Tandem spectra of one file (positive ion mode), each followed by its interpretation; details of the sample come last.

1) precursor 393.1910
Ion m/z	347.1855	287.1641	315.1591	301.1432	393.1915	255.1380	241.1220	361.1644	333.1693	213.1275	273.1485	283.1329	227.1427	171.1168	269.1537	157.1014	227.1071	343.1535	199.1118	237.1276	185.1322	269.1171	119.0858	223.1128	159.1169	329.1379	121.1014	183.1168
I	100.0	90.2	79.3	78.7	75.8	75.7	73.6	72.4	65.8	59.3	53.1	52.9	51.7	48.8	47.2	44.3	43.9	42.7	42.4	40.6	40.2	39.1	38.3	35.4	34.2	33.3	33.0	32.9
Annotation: C21H29O7+; most likely C21H28O7 as [M+H]+. No structure assigned. (p = 0.87). tR 9.6 min.
Annotated peaks: 393.1915 C21H29O7+ precursor; 361.1644 C20H25O6+ (loss of CH4O); 347.1855 C20H27O5+ (loss of CH2O2); 315.1591 C19H23O4+ (loss of C2H6O3); 301.1432 C18H21O4+ (loss of C3H8O3); 287.1641 C18H23O3+; 283.1329 C18H19O3+; 273.1485 C17H21O3+; 269.1537 C18H21O2+; 255.1380 C17H19O2+; 227.1071 C15H15O2+; 213.1275 C15H17O+; 199.1118 C14H15O+; 185.1322 C14H17+; 183.1168 C14H15+; 171.1168 C13H15+; 159.1169 C12H15+; 157.1014 C12H13+; 121.1014 C9H13+; 119.0858 C9H11+

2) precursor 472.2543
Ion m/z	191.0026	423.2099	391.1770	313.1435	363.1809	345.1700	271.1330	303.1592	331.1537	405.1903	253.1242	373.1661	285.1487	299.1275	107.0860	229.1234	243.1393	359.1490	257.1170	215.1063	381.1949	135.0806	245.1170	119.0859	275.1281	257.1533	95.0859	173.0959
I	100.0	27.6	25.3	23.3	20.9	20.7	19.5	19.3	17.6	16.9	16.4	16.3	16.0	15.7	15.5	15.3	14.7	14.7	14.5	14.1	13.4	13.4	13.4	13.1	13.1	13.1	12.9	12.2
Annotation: C23H38NO9+; most likely C23H34O9 as [M+NH4]+. No structure assigned. tR 9.6 min.

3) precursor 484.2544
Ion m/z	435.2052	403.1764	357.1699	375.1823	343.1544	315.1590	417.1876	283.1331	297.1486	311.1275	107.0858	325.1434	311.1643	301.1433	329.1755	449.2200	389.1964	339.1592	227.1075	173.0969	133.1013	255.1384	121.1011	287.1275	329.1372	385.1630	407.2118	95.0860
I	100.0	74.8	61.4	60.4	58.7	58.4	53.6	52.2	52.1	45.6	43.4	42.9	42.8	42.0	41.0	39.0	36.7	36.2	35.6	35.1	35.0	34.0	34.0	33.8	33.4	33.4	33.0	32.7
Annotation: Ion formula C24H38NO9+; adduct and structure open. (p = 1.00). tR 9.6 min.
Annotated peaks: 449.2200 C24H33O8+ (loss of H2O + NH3); 403.1764 C22H27O7+ (loss of C2H11NO2); 389.1964 C22H29O6+ (loss of C2H9NO3); 375.1823 C21H27O6+; 357.1699 C21H25O5+; 339.1592 C21H23O4+; 255.1384 C17H19O2+; 227.1075 C15H15O2+; 173.0969 C12H13O+; 133.1013 C10H13+; 121.1011 C9H13+; 107.0858 C8H11+; 95.0860 C7H11+

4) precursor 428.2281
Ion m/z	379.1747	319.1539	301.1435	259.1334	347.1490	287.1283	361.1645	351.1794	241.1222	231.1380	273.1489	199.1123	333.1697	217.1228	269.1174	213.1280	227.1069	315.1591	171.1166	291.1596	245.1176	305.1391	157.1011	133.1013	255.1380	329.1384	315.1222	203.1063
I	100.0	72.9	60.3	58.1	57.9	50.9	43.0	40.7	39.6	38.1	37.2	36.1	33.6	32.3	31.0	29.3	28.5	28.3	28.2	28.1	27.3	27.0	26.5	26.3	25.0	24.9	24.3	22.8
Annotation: C21H34NO8+; most likely C21H30O8 as [M+NH4]+. No structure assigned. (p = 0.96). tR 9.6 min.
Annotated peaks: 361.1645 C20H25O6+ (loss of CH9NO2); 347.1490 C19H23O6+ (loss of C2H11NO2); 333.1697 C19H25O5+ (loss of C2H9NO3); 329.1384 C19H21O5+ (loss of C2H13NO3); 319.1539 C18H23O5+; 315.1591 C19H23O4+; 301.1435 C18H21O4+; 291.1596 C17H23O4+; 231.1380 C15H19O2+; 227.1069 C15H15O2+; 217.1228 C14H17O2+; 213.1280 C15H17O+; 203.1063 C13H15O2+; 199.1123 C14H15O+; 171.1166 C13H15+; 157.1011 C12H13+; 133.1013 C10H13+

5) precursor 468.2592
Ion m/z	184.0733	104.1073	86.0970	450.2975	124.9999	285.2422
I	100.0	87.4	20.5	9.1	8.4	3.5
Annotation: Small ions: 104.1073 C5H14NO+, 86.0970 C5H12N+. Formula: undetermined. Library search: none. tR 9.7 min.

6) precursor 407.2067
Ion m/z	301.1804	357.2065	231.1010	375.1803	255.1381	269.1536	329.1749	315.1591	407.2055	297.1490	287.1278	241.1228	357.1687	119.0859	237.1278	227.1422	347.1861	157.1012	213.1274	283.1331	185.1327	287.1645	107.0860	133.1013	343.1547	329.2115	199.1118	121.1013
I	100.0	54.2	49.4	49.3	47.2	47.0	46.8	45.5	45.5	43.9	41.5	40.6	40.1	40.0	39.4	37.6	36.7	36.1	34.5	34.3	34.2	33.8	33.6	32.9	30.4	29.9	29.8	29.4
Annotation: C22H31O7+; most likely C22H30O7 as [M+H]+. No structure assigned. (p = 0.83). tR 9.7 min.
Annotated peaks: 407.2055 C22H31O7+ precursor; 375.1803 C21H27O6+ (loss of CH4O); 347.1861 C20H27O5+ (loss of C2H4O2); 343.1547 C20H23O5+ (loss of C2H8O2); 329.2115 C21H29O3+ (loss of CH2O4); 329.1749 C20H25O4+ (loss of C2H6O3); 315.1591 C19H23O4+ (loss of C3H8O3); 301.1804 C19H25O3+; 297.1490 C19H21O3+; 287.1645 C18H23O3+; 287.1278 C17H19O4+; 269.1536 C18H21O2+; 255.1381 C17H19O2+; 241.1228 C16H17O2+; 213.1274 C15H17O+; 199.1118 C14H15O+; 185.1327 C14H17+; 157.1012 C12H13+; 133.1013 C10H13+; 121.1013 C9H13+; 119.0859 C9H11+; 107.0860 C8H11+

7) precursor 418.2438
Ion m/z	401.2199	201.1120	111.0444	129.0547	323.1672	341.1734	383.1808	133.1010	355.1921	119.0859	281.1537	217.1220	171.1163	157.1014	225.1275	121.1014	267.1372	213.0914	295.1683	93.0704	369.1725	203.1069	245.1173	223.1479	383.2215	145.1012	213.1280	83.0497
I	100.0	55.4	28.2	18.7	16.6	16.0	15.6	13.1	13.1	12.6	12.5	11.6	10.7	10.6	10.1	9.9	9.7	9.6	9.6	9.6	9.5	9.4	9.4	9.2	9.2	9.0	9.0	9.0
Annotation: Ion formula C20H36NO8+; adduct and structure open. tR 9.7 min.

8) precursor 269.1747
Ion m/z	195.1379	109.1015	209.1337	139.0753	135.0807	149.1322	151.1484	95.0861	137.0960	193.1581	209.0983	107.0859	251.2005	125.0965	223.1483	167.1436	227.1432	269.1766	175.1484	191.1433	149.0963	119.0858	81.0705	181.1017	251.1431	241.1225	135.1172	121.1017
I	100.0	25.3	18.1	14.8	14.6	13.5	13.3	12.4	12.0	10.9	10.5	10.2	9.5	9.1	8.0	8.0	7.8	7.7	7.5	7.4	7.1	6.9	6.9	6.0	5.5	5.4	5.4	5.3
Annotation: C15H25O4+; most likely C15H24O4 as [M+H]+. No structure assigned. (p = 0.87). tR 9.8 min.
Annotated peaks: 269.1766 C15H25O4+ precursor; 195.1379 C12H19O2+ (loss of C3H6O2); 191.1433 C13H19O+ (loss of C2H6O3); 181.1017 C14H13+ (loss of CH12O4); 175.1484 C13H19+ (loss of C2H6O4); 167.1436 C11H19O+; 151.1484 C11H19+; 149.1322 C11H17+; 149.0963 C10H13O+; 139.0753 C8H11O2+; 137.0960 C9H13O+; 135.1172 C10H15+; 135.0807 C9H11O+; 125.0965 C8H13O+; 121.1017 C9H13+; 119.0858 C9H11+; 109.1015 C8H13+; 107.0859 C8H11+; 95.0861 C7H11+; 81.0705 C6H9+

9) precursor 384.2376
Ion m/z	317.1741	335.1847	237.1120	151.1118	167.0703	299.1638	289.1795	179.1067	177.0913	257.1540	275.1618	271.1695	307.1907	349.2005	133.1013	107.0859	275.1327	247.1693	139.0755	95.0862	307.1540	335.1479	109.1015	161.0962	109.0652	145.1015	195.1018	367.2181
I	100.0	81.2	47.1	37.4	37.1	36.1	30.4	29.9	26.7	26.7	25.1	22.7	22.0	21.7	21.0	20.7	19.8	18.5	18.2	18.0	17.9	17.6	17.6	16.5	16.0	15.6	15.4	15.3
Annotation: C20H34NO6+; most likely C20H30O6 as [M+NH4]+. No structure assigned. (p = 0.99). tR 9.8 min.
Annotated peaks: 307.1907 C18H27O4+ (loss of C2H7NO2); 307.1540 C17H23O5+ (loss of C3H11NO); 271.1695 C18H23O2+; 257.1540 C17H21O2+; 247.1693 C16H23O2+; 237.1120 C13H17O4+; 195.1018 C11H15O3+; 179.1067 C11H15O2+; 177.0913 C11H13O2+; 167.0703 C9H11O3+; 161.0962 C11H13O+; 151.1118 C10H15O+; 145.1015 C11H13+; 139.0755 C8H11O2+; 133.1013 C10H13+; 109.1015 C8H13+; 109.0652 C7H9O+; 107.0859 C8H11+; 95.0862 C7H11+

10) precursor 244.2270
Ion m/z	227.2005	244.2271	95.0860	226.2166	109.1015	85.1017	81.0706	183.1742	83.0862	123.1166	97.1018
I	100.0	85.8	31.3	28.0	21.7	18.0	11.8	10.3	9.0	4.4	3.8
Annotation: Tentatively N-lauroylethanolamine, CCCCCCCCCCCC(=O)NCCO or a related isomer (C14H29NO2, [M+H]+). Likely class: Organonitrogen compounds. (p = 0.52). tR 9.8 min.
Structure candidates for C14H29NO2 [M+H]+, most likely first: N-lauroylethanolamine, CCCCCCCCCCCC(=O)NCCO (0.52); N-(3-hydroxypropyl)undecanamide, CCCCCCCCCCC(=O)NCCCO (0.11); 2-aminoethyl dodecanoate, CCCCCCCCCCCC(=O)OCCN (0.05); none of these (0.32)
Annotated peaks: 244.2271 C14H30NO2+ precursor; 227.2005 C14H27O2+ (loss of NH3); 226.2166 C14H28NO+ (loss of H2O); 183.1742 C12H23O+ (loss of C2H7NO); 123.1166 C9H15+; 109.1015 C8H13+; 95.0860 C7H11+; 85.1017 C6H13+; 83.0862 C6H11+; 81.0706 C6H9+

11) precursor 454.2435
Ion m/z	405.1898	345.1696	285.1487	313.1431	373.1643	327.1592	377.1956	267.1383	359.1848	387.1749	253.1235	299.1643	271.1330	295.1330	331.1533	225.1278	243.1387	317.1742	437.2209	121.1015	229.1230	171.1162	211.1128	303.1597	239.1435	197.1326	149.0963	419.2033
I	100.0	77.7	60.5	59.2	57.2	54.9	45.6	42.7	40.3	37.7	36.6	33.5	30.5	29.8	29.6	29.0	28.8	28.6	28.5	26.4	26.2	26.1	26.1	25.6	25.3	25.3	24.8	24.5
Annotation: C23H36NO8+; most likely C23H32O8 as [M+NH4]+. No structure assigned. (p = 0.96). tR 9.9 min.
Annotated peaks: 377.1956 C21H29O6+ (loss of C2H7NO2); 373.1643 C21H25O6+ (loss of C2H11NO2); 345.1696 C20H25O5+; 327.1592 C20H23O4+; 303.1597 C18H23O4+; 243.1387 C16H19O2+; 239.1435 C17H19O+; 229.1230 C15H17O2+; 225.1278 C16H17O+; 211.1128 C15H15O+; 197.1326 C15H17+; 149.0963 C10H13O+; 121.1015 C9H13+

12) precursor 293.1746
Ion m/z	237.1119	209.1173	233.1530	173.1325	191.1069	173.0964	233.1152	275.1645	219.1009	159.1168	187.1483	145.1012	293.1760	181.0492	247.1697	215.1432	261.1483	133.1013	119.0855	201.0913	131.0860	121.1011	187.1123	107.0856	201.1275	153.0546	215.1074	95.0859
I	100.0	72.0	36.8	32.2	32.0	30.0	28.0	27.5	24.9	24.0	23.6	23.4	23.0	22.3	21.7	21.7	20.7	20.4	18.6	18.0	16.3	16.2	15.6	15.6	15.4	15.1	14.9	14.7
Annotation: C17H25O4+; most likely C17H24O4 as [M+H]+. No structure assigned. (p = 0.71). tR 9.9 min.
Annotated peaks: 293.1760 C17H25O4+ precursor; 275.1645 C17H23O3+ (loss of H2O); 261.1483 C16H21O3+ (loss of CH4O); 247.1697 C16H23O2+ (loss of CH2O2); 237.1119 C13H17O4+ (loss of C4H8); 215.1432 C15H19O+ (loss of C2H6O3); 215.1074 C14H15O2+ (loss of C3H10O2); 209.1173 C12H17O3+ (loss of C5H8O); 201.1275 C14H17O+ (loss of C3H8O3); 191.1069 C12H15O2+; 187.1483 C14H19+; 187.1123 C13H15O+; 181.0492 C9H9O4+; 173.1325 C13H17+; 173.0964 C12H13O+; 159.1168 C12H15+; 153.0546 C8H9O3+; 145.1012 C11H13+; 133.1013 C10H13+; 131.0860 C10H11+; 121.1011 C9H13+; 119.0855 C9H11+; 107.0856 C8H11+; 95.0859 C7H11+

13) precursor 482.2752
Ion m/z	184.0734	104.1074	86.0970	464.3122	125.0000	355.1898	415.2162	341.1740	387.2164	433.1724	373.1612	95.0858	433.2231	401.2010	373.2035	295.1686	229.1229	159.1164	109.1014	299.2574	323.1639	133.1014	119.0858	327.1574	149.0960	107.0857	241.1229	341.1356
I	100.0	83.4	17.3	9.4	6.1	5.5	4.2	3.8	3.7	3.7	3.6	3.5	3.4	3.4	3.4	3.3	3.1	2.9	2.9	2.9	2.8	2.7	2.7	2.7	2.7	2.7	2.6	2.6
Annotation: Small ions: 104.1074 C5H14NO+, 86.0970 C5H12N+. Formula: undetermined. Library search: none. tR 9.9 min.

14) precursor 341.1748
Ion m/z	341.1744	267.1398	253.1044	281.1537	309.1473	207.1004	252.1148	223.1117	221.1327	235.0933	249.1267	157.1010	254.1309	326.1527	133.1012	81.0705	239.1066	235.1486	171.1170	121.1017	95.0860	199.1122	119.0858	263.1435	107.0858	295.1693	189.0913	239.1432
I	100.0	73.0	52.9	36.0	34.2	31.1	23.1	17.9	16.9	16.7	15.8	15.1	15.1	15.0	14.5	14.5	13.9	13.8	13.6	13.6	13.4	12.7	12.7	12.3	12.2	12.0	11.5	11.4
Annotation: Ion formula C21H25O4+; adduct and structure open. (p = 0.98). tR 9.9 min.
Annotated peaks: 341.1744 C21H25O4+ precursor; 326.1527 C20H22O4+•; 295.1693 C20H23O2+ (loss of CH2O2); 281.1537 C19H21O2+ (loss of C2H4O2); 263.1435 C19H19O+ (loss of C2H6O3); 254.1309 C17H18O2+•; 252.1148 C17H16O2+•; 239.1432 C17H19O+; 239.1066 C16H15O2+; 235.1486 C18H19+; 223.1117 C16H15O+; 221.1327 C17H17+; 199.1122 C14H15O+; 189.0913 C12H13O2+; 171.1170 C13H15+; 157.1010 C12H13+; 133.1012 C10H13+; 121.1017 C9H13+; 119.0858 C9H11+; 107.0858 C8H11+; 95.0860 C7H11+; 81.0705 C6H9+

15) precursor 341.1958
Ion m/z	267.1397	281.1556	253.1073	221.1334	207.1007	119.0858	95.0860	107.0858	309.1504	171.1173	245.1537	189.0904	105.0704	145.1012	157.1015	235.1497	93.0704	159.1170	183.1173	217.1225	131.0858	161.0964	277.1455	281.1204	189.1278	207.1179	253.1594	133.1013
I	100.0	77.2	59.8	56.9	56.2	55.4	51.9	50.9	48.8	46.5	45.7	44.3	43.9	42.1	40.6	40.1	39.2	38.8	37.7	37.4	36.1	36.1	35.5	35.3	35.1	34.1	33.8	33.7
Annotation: Tentative composition C18H29O6+. (p = 0.51). tR 9.9 min.
Annotated peaks: 253.1073 C13H17O5+ (loss of C5H12O); 245.1537 C16H21O2+ (loss of C2H8O4); 221.1334 C17H17+; 207.1179 C16H15+; 189.1278 C13H17O+; 183.1173 C14H15+; 171.1173 C13H15+; 161.0964 C11H13O+; 159.1170 C12H15+; 157.1015 C12H13+; 145.1012 C11H13+; 133.1013 C10H13+; 131.0858 C10H11+; 119.0858 C9H11+; 107.0858 C8H11+; 105.0704 C8H9+; 95.0860 C7H11+; 93.0704 C7H9+

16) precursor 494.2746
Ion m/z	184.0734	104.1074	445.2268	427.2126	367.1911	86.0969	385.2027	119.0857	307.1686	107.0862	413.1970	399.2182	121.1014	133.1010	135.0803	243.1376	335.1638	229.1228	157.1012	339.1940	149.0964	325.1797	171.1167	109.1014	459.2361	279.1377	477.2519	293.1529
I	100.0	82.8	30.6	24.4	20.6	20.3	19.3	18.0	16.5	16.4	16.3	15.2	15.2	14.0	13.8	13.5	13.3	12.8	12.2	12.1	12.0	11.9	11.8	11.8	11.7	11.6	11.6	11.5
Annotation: Small ions: 157.1012 C12H13+, 149.0964 C10H13O+, 133.1010 C10H13+, 121.1014 C9H13+, 119.0857 C9H11+, 109.1014 C8H13+, 107.0862 C8H11+, 104.1074 C5H14NO+, 86.0969 C5H12N+. Formula: undetermined. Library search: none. tR 10.0 min.

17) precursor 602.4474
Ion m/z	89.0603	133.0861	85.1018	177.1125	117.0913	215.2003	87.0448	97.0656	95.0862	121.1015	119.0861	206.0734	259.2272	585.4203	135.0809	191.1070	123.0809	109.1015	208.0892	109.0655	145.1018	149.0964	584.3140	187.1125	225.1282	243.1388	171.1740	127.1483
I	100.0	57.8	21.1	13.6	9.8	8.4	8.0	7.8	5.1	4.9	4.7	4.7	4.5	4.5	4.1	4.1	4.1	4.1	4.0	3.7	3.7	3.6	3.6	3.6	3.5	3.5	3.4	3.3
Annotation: Tentatively CCCCCCCCCOCCOCCOCCOCCOCCOCCOCCOCCOCCOCCO or a related isomer (C29H60O11, [M+NH4]+). Likely class: Organooxygen compounds. (p = 0.50). tR 10.0 min.
Structure candidates for C29H60O11 [M+NH4]+, most likely first: CCCCCCCCCOCCOCCOCCOCCOCCOCCOCCOCCOCCOCCO (0.27); none of these (0.73)
Annotated peaks: 585.4203 C29H61O11+ (loss of NH3); 259.2272 C15H31O3+; 215.2003 C13H27O2+; 191.1070 C12H15O2+; 177.1125 C8H17O4+; 135.0809 C9H11O+; 133.0861 C6H13O3+; 123.0809 C8H11O+; 121.1015 C9H13+; 119.0861 C9H11+; 117.0913 C6H13O2+; 109.1015 C8H13+; 97.0656 C6H9O+; 95.0862 C7H11+; 89.0603 C4H9O2+; 87.0448 C4H7O2+; 85.1018 C6H13+

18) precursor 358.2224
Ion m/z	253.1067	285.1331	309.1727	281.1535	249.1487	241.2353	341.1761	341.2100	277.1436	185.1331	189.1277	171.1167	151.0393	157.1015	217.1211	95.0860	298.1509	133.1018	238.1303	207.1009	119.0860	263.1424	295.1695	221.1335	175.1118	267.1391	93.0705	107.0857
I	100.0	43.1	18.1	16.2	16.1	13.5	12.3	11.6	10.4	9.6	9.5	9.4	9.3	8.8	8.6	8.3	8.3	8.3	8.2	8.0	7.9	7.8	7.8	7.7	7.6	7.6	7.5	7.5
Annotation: Tentative composition C18H32NO6+. Some main peaks are unassigned, so the spectrum may be mixed. tR 10.0 min.

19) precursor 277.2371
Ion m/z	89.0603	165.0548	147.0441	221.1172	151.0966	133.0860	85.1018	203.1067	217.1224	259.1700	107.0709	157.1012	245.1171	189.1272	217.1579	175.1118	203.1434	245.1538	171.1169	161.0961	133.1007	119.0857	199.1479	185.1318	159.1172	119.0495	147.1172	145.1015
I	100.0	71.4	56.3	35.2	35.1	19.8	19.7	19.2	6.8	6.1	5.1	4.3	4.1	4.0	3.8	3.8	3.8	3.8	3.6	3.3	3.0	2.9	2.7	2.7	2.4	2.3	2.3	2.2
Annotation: Ion formula C15H33O4+; adduct and structure open. A better scan would help confirm this. tR 10.0 min.

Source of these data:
Source given for the study: environmental samples
MS platform: Q Exactive
Preparation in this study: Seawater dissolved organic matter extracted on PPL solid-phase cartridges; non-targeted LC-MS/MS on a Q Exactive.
Extract: PPL solid-phase extraction
Setting: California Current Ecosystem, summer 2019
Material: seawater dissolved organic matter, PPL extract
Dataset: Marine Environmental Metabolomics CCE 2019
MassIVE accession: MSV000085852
